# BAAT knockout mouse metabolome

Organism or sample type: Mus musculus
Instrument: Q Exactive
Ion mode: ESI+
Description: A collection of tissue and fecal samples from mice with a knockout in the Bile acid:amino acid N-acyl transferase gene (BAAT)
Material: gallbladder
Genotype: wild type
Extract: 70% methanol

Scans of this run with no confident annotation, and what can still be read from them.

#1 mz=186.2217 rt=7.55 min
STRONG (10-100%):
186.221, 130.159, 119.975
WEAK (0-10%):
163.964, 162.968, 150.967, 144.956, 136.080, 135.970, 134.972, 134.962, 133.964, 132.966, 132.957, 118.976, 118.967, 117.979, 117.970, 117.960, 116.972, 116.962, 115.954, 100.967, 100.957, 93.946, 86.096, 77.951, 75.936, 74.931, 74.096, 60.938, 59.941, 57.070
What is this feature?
Ion formula C12H28N+; adduct and structure open.

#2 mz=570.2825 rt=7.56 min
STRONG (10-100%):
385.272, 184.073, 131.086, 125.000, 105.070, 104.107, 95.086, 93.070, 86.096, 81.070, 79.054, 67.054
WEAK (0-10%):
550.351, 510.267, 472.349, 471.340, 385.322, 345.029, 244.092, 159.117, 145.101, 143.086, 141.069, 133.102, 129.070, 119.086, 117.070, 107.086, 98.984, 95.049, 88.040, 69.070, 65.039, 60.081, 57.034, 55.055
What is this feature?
Tentatively the lipid LPS 22:6 (C28H44NO9P, [M+H]+).
Peak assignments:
  m/z 55.055 C4H7+
  m/z 57.034 C3H5O+
  m/z 67.054 C5H7+
  m/z 79.054 C6H7+
  m/z 81.070 C6H9+
  m/z 86.096 C5H12N+
  m/z 88.040 C3H6NO2+
  m/z 93.070 C7H9+
  m/z 95.049 C6H7O+
  m/z 95.086 C7H11+
  m/z 98.984 H4O4P+
  m/z 104.107 C5H14NO+
  m/z 105.070 C8H9+
  m/z 107.086 C8H11+
  m/z 117.070 C9H9+
  m/z 119.086 C9H11+
  m/z 125.000 C2H6O4P+
  m/z 131.086 C10H11+
  m/z 133.102 C10H13+
  m/z 145.101 C11H13+
  m/z 184.073 C5H15NO4P+

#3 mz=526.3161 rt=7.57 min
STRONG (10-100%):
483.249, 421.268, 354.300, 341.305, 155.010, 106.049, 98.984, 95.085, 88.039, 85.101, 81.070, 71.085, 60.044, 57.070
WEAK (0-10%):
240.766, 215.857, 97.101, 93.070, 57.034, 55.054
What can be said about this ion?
Tentatively the lipid LPS 18:0 (C24H48NO9P, [M+H]+).
Peak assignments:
  m/z 55.054 C4H7+
  m/z 57.034 C3H5O+
  m/z 57.070 C4H9+
  m/z 60.044 C2H6NO+
  m/z 71.085 C5H11+
  m/z 81.070 C6H9+
  m/z 85.101 C6H13+
  m/z 88.039 C3H6NO2+
  m/z 93.070 C7H9+
  m/z 95.085 C7H11+
  m/z 97.101 C7H13+
  m/z 98.984 H4O4P+
  m/z 106.049 C3H8NO3+
  m/z 155.010 C3H8O5P+
  m/z 341.305 C21H41O3+
  m/z 354.300 C21H40NO3+

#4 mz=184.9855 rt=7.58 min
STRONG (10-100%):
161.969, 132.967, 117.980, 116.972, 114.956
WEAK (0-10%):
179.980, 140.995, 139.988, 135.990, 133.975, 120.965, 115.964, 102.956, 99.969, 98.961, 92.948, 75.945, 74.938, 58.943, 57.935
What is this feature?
Reads as inorganic or metal-containing ion.

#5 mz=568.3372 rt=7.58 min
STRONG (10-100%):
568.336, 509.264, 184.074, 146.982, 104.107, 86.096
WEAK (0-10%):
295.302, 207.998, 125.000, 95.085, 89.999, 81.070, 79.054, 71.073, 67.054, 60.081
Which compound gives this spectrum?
Tentatively the lipid LPC 20:3 (C28H52NO7P, [M+Na]+).
Peak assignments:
  m/z 81.070 C6H9+
  m/z 86.096 C5H12N+
  m/z 104.107 C5H14NO+
  m/z 146.982 C2H5NaO4P+
  m/z 207.998 C3H8NNaO6P+
  m/z 509.264 C25H43NaO7P+ loss of C3H9N
  m/z 568.336 precursor

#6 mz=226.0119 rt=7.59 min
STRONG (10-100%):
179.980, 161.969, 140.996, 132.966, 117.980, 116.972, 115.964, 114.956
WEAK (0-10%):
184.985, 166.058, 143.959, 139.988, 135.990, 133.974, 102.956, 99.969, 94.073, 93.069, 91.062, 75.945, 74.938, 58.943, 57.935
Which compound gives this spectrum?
Reads as inorganic or metal-containing ion.

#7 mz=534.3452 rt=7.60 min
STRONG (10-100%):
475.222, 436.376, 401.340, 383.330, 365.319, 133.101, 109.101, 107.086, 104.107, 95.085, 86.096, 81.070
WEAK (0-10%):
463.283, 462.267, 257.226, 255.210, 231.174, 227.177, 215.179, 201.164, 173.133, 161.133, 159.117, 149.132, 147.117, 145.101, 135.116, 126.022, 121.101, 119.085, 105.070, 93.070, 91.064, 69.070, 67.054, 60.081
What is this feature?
Ion formula probably C27H52NO7S+. A better scan would help confirm this.
Peak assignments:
  m/z 69.070 C5H9+
  m/z 81.070 C6H9+
  m/z 93.070 C7H9+
  m/z 95.085 C7H11+
  m/z 105.070 C8H9+
  m/z 107.086 C8H11+
  m/z 109.101 C8H13+
  m/z 119.085 C9H11+
  m/z 121.101 C9H13+
  m/z 133.101 C10H13+
  m/z 135.116 C10H15+
  m/z 145.101 C11H13+
  m/z 147.117 C11H15+
  m/z 149.132 C11H17+
  m/z 159.117 C12H15+
  m/z 161.133 C12H17+
  m/z 173.133 C13H17+
  m/z 215.179 C16H23+
  m/z 231.174 C16H23O+
  m/z 255.210 C19H27+
  m/z 436.376 C27H50NO3+ loss of H2O4S

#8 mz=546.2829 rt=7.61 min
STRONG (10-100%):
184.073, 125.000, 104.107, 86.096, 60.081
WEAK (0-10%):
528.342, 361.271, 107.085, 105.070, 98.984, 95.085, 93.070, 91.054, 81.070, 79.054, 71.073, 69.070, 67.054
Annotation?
Tentatively the lipid LPS 20:4 (C26H44NO9P, [M+H]+). A better scan would help confirm this.
Peak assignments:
  m/z 60.081 C3H10N+
  m/z 67.054 C5H7+
  m/z 79.054 C6H7+
  m/z 86.096 C5H12N+
  m/z 98.984 H4O4P+
  m/z 104.107 C5H14NO+
  m/z 125.000 C2H6O4P+
  m/z 184.073 C5H15NO4P+

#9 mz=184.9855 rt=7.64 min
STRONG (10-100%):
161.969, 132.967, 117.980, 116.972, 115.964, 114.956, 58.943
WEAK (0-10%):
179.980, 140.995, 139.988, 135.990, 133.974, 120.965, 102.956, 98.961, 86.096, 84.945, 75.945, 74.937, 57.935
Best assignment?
Reads as inorganic or metal-containing ion.

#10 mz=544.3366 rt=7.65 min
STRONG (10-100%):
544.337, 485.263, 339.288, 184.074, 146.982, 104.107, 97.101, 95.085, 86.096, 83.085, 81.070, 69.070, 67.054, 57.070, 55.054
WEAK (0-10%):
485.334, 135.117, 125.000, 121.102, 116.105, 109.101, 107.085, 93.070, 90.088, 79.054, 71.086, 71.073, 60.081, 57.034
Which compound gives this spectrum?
Likely the lipid LPC 18:1 (C26H52NO7P, [M+Na]+).
Peak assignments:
  m/z 55.054 C4H7+
  m/z 57.034 C3H5O+
  m/z 57.070 C4H9+
  m/z 60.081 C3H10N+
  m/z 67.054 C5H7+
  m/z 69.070 C5H9+
  m/z 71.086 C5H11+
  m/z 79.054 C6H7+
  m/z 81.070 C6H9+
  m/z 83.085 C6H11+
  m/z 86.096 C5H12N+
  m/z 93.070 C7H9+
  m/z 95.085 C7H11+
  m/z 97.101 C7H13+
  m/z 104.107 C5H14NO+
  m/z 107.085 C8H11+
  m/z 109.101 C8H13+
  m/z 121.102 C9H13+
  m/z 135.117 C10H15+
  m/z 146.982 C2H5NaO4P+
  m/z 339.288 C21H39O3+
  m/z 485.263 C23H43NaO7P+ loss of C3H9N
  m/z 544.337 precursor

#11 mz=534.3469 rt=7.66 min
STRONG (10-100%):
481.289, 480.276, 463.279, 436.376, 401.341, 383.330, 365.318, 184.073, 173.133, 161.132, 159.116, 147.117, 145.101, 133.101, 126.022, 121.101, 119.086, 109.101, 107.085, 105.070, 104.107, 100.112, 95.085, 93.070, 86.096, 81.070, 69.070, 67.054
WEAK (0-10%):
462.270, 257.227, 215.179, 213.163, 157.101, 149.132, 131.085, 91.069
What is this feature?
Ion formula probably C27H52NO7S+. A better scan would help confirm this.
Peak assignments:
  m/z 67.054 C5H7+
  m/z 69.070 C5H9+
  m/z 81.070 C6H9+
  m/z 93.070 C7H9+
  m/z 95.085 C7H11+
  m/z 105.070 C8H9+
  m/z 107.085 C8H11+
  m/z 109.101 C8H13+
  m/z 119.086 C9H11+
  m/z 121.101 C9H13+
  m/z 131.085 C10H11+
  m/z 133.101 C10H13+
  m/z 145.101 C11H13+
  m/z 147.117 C11H15+
  m/z 149.132 C11H17+
  m/z 157.101 C12H13+
  m/z 159.116 C12H15+
  m/z 161.132 C12H17+
  m/z 173.133 C13H17+
  m/z 184.073 C9H12O4+•
  m/z 213.163 C16H21+
  m/z 215.179 C16H23+
  m/z 257.227 C19H29+

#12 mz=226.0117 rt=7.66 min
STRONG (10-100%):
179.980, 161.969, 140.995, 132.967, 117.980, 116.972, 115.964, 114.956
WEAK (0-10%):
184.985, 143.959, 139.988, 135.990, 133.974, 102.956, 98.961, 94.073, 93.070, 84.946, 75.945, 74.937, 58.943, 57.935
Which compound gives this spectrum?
Reads as inorganic or metal-containing ion.

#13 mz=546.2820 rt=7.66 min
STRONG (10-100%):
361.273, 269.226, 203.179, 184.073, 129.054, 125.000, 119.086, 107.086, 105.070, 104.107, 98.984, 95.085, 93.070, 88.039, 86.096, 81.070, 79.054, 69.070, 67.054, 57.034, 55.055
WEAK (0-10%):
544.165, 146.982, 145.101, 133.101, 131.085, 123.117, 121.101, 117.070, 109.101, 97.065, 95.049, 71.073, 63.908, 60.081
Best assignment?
Tentatively the lipid LPS 20:4 (C26H44NO9P, [M+H]+).
Peak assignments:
  m/z 55.055 C4H7+
  m/z 57.034 C3H5O+
  m/z 60.081 C3H10N+
  m/z 67.054 C5H7+
  m/z 69.070 C5H9+
  m/z 79.054 C6H7+
  m/z 81.070 C6H9+
  m/z 86.096 C5H12N+
  m/z 88.039 C3H6NO2+
  m/z 93.070 C7H9+
  m/z 95.049 C6H7O+
  m/z 95.085 C7H11+
  m/z 97.065 C6H9O+
  m/z 98.984 H4O4P+
  m/z 104.107 C5H14NO+
  m/z 105.070 C8H9+
  m/z 107.086 C8H11+
  m/z 109.101 C8H13+
  m/z 117.070 C9H9+
  m/z 119.086 C9H11+
  m/z 121.101 C9H13+
  m/z 123.117 C9H15+
  m/z 125.000 C2H6O4P+
  m/z 129.054 C6H9O3+
  m/z 131.085 C10H11+
  m/z 133.101 C10H13+
  m/z 145.101 C11H13+
  m/z 184.073 C5H15NO4P+
  m/z 203.179 C15H23+
  m/z 269.226 C20H29+
  m/z 361.273 C23H37O3+

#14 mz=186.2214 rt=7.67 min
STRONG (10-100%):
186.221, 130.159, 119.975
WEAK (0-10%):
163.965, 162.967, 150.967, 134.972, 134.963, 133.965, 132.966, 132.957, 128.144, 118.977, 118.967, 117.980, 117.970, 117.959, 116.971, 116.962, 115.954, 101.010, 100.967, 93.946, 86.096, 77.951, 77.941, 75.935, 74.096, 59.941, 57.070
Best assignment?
Ion formula C12H28N+; adduct and structure open.

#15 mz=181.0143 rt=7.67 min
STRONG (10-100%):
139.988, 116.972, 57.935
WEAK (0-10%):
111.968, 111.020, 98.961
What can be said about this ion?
Reads as inorganic or metal-containing ion.
